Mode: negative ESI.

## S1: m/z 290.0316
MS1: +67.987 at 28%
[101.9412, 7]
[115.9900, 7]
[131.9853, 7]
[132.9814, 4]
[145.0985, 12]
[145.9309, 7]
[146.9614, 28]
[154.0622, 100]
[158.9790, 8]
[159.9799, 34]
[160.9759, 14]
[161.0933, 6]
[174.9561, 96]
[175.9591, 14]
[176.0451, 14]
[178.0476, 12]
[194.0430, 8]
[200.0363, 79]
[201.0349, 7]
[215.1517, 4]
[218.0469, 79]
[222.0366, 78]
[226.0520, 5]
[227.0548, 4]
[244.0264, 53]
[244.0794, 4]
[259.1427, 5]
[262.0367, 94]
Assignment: Losses from the precursor: CO to 262.0367, CH2O2 to 244.0264. By mass alone: 154.0622 C6H8N3O2-. RT = 0.5 min Energy setting: 30.

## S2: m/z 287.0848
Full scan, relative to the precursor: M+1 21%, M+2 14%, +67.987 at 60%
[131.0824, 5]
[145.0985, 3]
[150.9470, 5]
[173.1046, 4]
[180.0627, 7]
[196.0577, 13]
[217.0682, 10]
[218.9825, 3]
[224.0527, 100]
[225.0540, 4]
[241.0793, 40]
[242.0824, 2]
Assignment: Losses from the precursor: CH2O2 to 241.0793. By mass alone: 131.0824 C5H11N2O2-. RT = 0.5 min Energy setting: 30.

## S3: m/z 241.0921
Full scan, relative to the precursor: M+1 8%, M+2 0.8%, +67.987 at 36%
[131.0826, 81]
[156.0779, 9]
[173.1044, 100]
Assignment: Likely Arginine, NC(N)=NCCCC(N)C(=O)O (C6H14N4O2, [M-H+HCOONa]-). Class: Carboxylic acids and derivatives. Another ion of the same compound would help confirm this. Confidence 0.80. RT = 0.5 min Energy setting: 30.
Annotated peaks: 131.0826: C5H11N2O2- | 156.0779: C6H10N3O2- (loss of CH4NNaO2) | 173.1044: C6H13N4O2- (loss of CHNaO2)

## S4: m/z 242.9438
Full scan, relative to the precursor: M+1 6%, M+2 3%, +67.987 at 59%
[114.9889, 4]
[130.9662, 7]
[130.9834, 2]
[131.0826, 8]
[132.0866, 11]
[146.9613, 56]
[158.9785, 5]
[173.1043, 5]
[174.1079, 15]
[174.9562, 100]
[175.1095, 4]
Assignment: Likely inorganic or metal-containing ion. Confidence 0.80. RT = 0.5 min Energy setting: 30.

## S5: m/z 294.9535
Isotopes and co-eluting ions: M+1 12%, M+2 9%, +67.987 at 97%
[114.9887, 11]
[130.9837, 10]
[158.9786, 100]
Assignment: Likely inorganic or metal-containing ion. Confidence 0.80. RT = 0.6 min Energy setting: 30.

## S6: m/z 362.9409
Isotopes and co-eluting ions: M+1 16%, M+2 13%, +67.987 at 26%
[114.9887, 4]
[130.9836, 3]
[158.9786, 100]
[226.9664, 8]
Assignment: Likely inorganic or metal-containing ion. Confidence 0.80. RT = 0.6 min Energy setting: 30.

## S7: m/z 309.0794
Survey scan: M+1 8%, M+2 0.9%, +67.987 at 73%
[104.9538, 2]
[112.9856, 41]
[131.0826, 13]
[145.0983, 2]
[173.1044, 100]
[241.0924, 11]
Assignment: Not annotated. RT = 0.6 min Energy setting: 30.

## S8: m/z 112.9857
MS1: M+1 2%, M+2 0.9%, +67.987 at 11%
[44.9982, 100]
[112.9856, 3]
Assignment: Best ion formula, uncertain: C2F3O2-. Some main peaks are unassigned, so the spectrum may be mixed. RT = 0.6 min Energy setting: 30.

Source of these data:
Organism or sample type: Lacticaseibacillus casei
Acquired on: Thermo Orbitrap Exploris 120
Genotype: evolved strain
Dose: 1.5 mM
Time: 2 hours
Material: bacterial cells
Method: negative ion mode, reversed phase
Treatment: hydrogen peroxide oxidative stress
Medium: MRS
Dataset: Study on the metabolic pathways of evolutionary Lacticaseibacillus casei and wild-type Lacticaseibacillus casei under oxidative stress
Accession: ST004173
